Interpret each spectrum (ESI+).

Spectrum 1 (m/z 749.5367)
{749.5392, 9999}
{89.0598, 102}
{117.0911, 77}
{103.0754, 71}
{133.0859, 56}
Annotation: Tentatively CCCCCCCCCCCCCCCCOCCOCCOCCOCCOCCOCCOCCOCCOCCOCCOCCO or a related isomer (C38H78O12, [M+Na]+). Likely class: Organooxygen compounds. This ion alone may not settle the call. Eluted at 32.8 min.

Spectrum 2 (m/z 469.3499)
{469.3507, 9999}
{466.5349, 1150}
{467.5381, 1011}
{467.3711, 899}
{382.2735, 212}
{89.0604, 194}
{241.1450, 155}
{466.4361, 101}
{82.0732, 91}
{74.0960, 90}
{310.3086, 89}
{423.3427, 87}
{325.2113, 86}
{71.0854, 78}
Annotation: By mass alone: 89.0604 C4H9O2+, 74.0960 C4H12N+, 71.0854 C5H11+. Often a marker: 89.0604 (polyethylene glycol unit); isomers are possible. Formula: undetermined. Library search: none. Eluted at 34.1 min.

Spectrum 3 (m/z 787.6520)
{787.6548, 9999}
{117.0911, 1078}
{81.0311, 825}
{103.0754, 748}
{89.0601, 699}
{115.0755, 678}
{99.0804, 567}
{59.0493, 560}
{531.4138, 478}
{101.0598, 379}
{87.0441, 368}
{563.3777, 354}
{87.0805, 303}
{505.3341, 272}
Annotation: By mass alone: 117.0911 C6H13O2+, 115.0755 C6H11O2+, 103.0754 C5H11O2+, 99.0804 C6H11O+, 89.0601 C4H9O2+. Often a marker: 89.0601 (polyethylene glycol unit); isomers are possible. Formula: undetermined. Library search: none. Eluted at 34.2 min.

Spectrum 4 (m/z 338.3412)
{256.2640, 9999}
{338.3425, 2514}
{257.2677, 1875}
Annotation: Likely N-cyclohexylhexadecanamide, CCCCCCCCCCCCCCCC(=O)NC1CCCCC1 or a close isomer (C22H43NO, [M+H]+). Eluted at 34.4 min.
Possible structures for C22H43NO [M+H]+ (probability): N-cyclohexylhexadecanamide, CCCCCCCCCCCCCCCC(=O)NC1CCCCC1 0.75; other 0.25

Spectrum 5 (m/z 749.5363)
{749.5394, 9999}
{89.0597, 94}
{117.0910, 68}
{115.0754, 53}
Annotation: Tentatively CCCCCCCCCCCCCCCCOCCOCCOCCOCCOCCOCCOCCOCCOCCOCCOCCO or a related isomer (C38H78O12, [M+Na]+). This ion alone may not settle the call. Eluted at 32.8 min.

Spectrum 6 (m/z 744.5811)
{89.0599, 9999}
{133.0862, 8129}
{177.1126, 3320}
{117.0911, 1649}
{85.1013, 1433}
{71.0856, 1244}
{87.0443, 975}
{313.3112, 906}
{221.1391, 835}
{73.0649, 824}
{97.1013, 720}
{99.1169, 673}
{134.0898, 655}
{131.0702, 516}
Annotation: Tentatively CCCCCCCCCCCCCCCCOCCOCCOCCOCCOCCOCCOCCOCCOCCOCCOCCO or a related isomer (C38H78O12, [M+NH4]+). Likely class: Organooxygen compounds. Eluted at 32.8 min.
Possible structures for C38H78O12 [M+NH4]+ (probability): CCCCCCCCCCCCCCCCOCCOCCOCCOCCOCCOCCOCCOCCOCCOCCOCCO 0.60; other 0.40

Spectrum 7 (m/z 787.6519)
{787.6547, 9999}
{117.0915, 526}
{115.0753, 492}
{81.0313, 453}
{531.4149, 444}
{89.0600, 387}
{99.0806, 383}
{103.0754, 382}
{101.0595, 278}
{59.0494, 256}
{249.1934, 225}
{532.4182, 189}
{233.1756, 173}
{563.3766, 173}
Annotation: By mass alone: 117.0915 C6H13O2+, 115.0753 C6H11O2+, 103.0754 C5H11O2+, 99.0806 C6H11O+, 89.0600 C4H9O2+. Often a marker: 89.0600 (polyethylene glycol unit); isomers are possible. Formula: undetermined. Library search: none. Eluted at 34.3 min.

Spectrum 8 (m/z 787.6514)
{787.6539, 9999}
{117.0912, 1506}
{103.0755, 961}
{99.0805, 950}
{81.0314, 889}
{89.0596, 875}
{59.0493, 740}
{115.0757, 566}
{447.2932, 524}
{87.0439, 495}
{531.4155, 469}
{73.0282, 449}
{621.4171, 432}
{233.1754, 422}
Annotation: By mass alone: 117.0912 C6H13O2+, 103.0755 C5H11O2+, 99.0805 C6H11O+, 89.0596 C4H9O2+, 59.0493 C3H7O+. Often a marker: 89.0596 (polyethylene glycol unit); isomers are possible. Formula: undetermined. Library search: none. Eluted at 34.1 min.

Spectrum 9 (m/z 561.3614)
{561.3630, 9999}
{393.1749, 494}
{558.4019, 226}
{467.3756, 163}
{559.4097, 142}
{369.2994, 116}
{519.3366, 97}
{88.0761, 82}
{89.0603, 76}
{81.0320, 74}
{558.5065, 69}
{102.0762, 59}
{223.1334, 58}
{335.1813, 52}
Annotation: By mass alone: 89.0603 C4H9O2+, 88.0761 C4H10NO+. Often a marker: 89.0603 (polyethylene glycol unit); isomers are possible. Formula: undetermined. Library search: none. Eluted at 34.0 min.

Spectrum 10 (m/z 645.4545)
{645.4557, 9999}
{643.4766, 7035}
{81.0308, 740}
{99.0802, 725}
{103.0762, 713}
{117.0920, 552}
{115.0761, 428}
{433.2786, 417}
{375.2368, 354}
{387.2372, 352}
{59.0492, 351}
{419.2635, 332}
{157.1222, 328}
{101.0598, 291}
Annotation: By mass alone: 115.0761 C6H11O2+, 103.0762 C5H11O2+. Formula: undetermined. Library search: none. Eluted at 33.8 min.

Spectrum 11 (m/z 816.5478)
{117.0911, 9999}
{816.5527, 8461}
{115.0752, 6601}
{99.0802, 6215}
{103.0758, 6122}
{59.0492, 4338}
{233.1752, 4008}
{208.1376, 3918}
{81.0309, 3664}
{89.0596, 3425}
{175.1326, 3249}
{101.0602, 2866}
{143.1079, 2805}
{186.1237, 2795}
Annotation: By mass alone: 117.0911 C6H13O2+, 103.0758 C5H11O2+, 101.0602 C5H9O2+, 89.0596 C4H9O2+, 59.0492 C3H7O+. Often a marker: 89.0596 (polyethylene glycol unit); isomers are possible. Formula: undetermined. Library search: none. Eluted at 33.8 min.

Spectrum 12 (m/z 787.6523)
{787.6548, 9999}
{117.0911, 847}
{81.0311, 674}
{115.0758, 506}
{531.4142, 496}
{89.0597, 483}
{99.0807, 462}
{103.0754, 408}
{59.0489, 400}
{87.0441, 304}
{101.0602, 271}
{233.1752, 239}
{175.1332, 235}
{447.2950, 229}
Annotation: By mass alone: 117.0911 C6H13O2+, 115.0758 C6H11O2+, 103.0754 C5H11O2+, 99.0807 C6H11O+, 89.0597 C4H9O2+. Often a marker: 89.0597 (polyethylene glycol unit); isomers are possible. Formula: undetermined. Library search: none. Eluted at 34.3 min.

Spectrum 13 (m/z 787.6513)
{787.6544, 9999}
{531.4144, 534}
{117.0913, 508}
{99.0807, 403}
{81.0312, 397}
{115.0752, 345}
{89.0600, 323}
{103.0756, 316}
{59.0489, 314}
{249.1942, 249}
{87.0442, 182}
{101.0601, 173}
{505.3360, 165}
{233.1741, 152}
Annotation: By mass alone: 117.0913 C6H13O2+, 103.0756 C5H11O2+, 99.0807 C6H11O+, 89.0600 C4H9O2+, 59.0489 C3H7O+. Often a marker: 89.0600 (polyethylene glycol unit); isomers are possible. Formula: undetermined. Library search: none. Eluted at 34.3 min.

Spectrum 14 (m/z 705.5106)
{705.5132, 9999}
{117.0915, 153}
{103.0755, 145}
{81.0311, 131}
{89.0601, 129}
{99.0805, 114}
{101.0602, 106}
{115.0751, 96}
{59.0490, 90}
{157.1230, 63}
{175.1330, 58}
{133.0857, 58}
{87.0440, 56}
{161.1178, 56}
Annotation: Likely formula C36H74O11 ([M+Na]+, ion C36H74NaO11+). Likely class: Organooxygen compounds. This ion alone may not settle the call. Eluted at 32.8 min.

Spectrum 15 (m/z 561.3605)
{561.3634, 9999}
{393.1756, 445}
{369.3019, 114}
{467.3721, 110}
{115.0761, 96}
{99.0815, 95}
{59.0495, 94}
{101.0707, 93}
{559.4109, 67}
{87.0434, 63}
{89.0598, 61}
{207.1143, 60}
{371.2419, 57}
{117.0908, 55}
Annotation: By mass alone: 115.0761 C6H11O2+, 101.0707 C4H9N2O+, 89.0598 C4H9O2+, 59.0495 C3H7O+. Formula: undetermined. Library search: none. Eluted at 34.1 min.

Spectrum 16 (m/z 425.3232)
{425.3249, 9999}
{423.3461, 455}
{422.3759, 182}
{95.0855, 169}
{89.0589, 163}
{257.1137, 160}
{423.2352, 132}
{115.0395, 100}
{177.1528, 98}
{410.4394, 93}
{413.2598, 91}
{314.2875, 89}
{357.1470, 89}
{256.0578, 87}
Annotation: By mass alone: 115.0395 C5H7O3+, 95.0855 C7H11+. Formula: undetermined. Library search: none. Eluted at 34.2 min.

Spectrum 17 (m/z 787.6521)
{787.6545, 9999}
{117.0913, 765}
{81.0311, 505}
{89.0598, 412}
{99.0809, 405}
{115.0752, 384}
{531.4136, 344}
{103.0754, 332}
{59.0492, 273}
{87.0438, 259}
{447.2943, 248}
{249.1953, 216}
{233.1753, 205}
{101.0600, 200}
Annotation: By mass alone: 117.0913 C6H13O2+, 103.0754 C5H11O2+, 99.0809 C6H11O+, 89.0598 C4H9O2+, 59.0492 C3H7O+. Often a marker: 89.0598 (polyethylene glycol unit); isomers are possible. Formula: undetermined. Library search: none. Eluted at 34.3 min.

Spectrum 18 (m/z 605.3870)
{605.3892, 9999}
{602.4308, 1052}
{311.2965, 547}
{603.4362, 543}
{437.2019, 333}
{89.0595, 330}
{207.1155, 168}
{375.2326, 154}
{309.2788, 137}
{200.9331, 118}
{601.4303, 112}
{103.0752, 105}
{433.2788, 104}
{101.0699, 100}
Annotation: By mass alone: 89.0595 C4H9O2+. Often a marker: 89.0595 (polyethylene glycol unit); isomers are possible. Formula: undetermined. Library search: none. Eluted at 33.8 min.

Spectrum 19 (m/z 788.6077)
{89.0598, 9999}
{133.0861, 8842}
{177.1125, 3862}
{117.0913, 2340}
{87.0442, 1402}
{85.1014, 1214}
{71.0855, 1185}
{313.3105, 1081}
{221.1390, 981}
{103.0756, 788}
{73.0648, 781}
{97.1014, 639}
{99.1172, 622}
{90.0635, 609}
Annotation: Tentatively CCCCCCCCCCCCCCCCOCCOCCOCCOCCOCCOCCOCCOCCOCCOCCOCCOCCO or a related isomer (C40H82O13, [M+NH4]+). Likely class: Organooxygen compounds. Eluted at 32.8 min.
Possible structures for C40H82O13 [M+NH4]+ (probability): CCCCCCCCCCCCCCCCOCCOCCOCCOCCOCCOCCOCCOCCOCCOCCOCCOCCO 0.38; CCCCCCCCC(CCCCCC)COCCOCCOCCOCCOCCOCCOCCOCCOCCOCCOCCOCCO 0.05; CCCCCCCCCCCCC(CC)COCCOCCOCCOCCOCCOCCOCCOCCOCCOCCOCCOCCO 0.04; other 0.53

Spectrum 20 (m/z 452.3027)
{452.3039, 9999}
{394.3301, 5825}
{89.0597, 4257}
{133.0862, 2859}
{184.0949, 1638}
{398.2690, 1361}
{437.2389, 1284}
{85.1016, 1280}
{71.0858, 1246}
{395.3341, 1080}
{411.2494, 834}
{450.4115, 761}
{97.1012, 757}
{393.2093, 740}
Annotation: By mass alone: 133.0862 C6H13O3+, 97.1012 C7H13+, 89.0597 C4H9O2+, 85.1016 C6H13+, 71.0858 C5H11+. Often a marker: 133.0862 (polyethylene glycol unit), 89.0597 (polyethylene glycol unit); isomers are possible. Formula: undetermined. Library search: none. Eluted at 32.6 min.

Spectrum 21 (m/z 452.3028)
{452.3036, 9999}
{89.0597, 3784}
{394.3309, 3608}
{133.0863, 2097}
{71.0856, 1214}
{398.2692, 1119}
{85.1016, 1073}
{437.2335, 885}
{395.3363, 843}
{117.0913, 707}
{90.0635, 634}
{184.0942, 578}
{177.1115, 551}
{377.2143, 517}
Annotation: By mass alone: 133.0863 C6H13O3+, 117.0913 C6H13O2+, 89.0597 C4H9O2+, 85.1016 C6H13+, 71.0856 C5H11+. Often a marker: 133.0863 (polyethylene glycol unit), 89.0597 (polyethylene glycol unit); isomers are possible. Formula: undetermined. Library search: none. Eluted at 32.5 min.

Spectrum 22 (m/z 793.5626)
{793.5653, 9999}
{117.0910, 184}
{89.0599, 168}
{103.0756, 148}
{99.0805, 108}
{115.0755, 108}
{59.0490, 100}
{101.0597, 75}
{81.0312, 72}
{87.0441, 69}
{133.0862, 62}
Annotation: Tentatively CCCCCCCCCCCCCCCCOCCOCCOCCOCCOCCOCCOCCOCCOCCOCCOCCOCCO or a related isomer (C40H82O13, [M+Na]+). This ion alone may not settle the call. Eluted at 32.7 min.

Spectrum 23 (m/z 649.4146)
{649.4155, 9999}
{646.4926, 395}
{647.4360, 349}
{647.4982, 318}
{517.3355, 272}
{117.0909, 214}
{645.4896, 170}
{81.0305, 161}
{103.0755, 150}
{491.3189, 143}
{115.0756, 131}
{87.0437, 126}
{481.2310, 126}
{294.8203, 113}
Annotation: By mass alone: 115.0756 C6H11O2+, 103.0755 C5H11O2+, 87.0437 C4H7O2+. Formula: undetermined. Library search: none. Eluted at 33.9 min.

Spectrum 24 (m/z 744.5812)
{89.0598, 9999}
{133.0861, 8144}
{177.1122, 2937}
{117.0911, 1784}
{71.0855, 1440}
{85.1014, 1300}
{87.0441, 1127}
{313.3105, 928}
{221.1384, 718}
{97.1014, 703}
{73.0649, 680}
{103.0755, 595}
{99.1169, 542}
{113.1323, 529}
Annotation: Tentatively CCCCCCCCCCCCCCCCOCCOCCOCCOCCOCCOCCOCCOCCOCCOCCOCCO or a related isomer (C38H78O12, [M+NH4]+). Eluted at 32.8 min.
Possible structures for C38H78O12 [M+NH4]+ (probability): CCCCCCCCCCCCCCCCOCCOCCOCCOCCOCCOCCOCCOCCOCCOCCOCCO 0.60; other 0.40

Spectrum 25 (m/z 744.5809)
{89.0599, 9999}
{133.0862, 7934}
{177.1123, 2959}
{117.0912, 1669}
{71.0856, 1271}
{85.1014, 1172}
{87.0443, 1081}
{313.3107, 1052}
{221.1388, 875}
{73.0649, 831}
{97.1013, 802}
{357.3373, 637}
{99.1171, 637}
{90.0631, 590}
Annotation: Tentatively CCCCCCCCCCCCCCCCOCCOCCOCCOCCOCCOCCOCCOCCOCCOCCOCCO or a related isomer (C38H78O12, [M+NH4]+). Eluted at 32.9 min.
Possible structures for C38H78O12 [M+NH4]+ (probability): CCCCCCCCCCCCCCCCOCCOCCOCCOCCOCCOCCOCCOCCOCCOCCOCCO 0.59; other 0.41

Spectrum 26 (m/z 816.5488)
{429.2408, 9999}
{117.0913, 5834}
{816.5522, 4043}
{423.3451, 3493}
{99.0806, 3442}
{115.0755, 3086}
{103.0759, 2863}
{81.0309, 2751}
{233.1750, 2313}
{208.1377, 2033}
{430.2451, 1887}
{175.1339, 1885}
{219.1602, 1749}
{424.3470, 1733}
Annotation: By mass alone: 117.0913 C6H13O2+, 115.0755 C6H11O2+, 103.0759 C5H11O2+, 99.0806 C6H11O+. Formula: undetermined. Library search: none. Eluted at 33.7 min.

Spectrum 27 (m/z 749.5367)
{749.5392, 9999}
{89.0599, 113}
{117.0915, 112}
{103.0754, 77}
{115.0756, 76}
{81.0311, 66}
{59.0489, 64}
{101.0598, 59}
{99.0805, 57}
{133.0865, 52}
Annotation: Tentatively CCCCCCCCCCCCCCCCOCCOCCOCCOCCOCCOCCOCCOCCOCCOCCOCCO or a related isomer (C38H78O12, [M+Na]+). This ion alone may not settle the call. Eluted at 32.8 min.

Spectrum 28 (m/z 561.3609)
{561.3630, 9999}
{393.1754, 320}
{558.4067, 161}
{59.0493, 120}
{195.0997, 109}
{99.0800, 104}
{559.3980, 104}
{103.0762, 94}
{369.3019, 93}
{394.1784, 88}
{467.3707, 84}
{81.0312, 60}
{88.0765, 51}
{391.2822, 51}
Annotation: By mass alone: 103.0762 C5H11O2+, 88.0765 C4H10NO+, 59.0493 C3H7O+. Formula: undetermined. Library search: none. Eluted at 34.0 min.

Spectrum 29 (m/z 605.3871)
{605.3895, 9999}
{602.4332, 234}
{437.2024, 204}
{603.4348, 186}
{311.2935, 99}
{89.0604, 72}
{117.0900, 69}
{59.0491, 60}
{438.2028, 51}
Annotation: By mass alone: 89.0604 C4H9O2+, 59.0491 C3H7O+. Often a marker: 89.0604 (polyethylene glycol unit); isomers are possible. Formula: undetermined. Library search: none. Eluted at 33.9 min.

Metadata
Species: Streptomyces
MS platform: maXis
Preparation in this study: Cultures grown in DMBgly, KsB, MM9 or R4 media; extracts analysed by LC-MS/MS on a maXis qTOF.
Sample metadata: medium: R4; strain: DH12
Study: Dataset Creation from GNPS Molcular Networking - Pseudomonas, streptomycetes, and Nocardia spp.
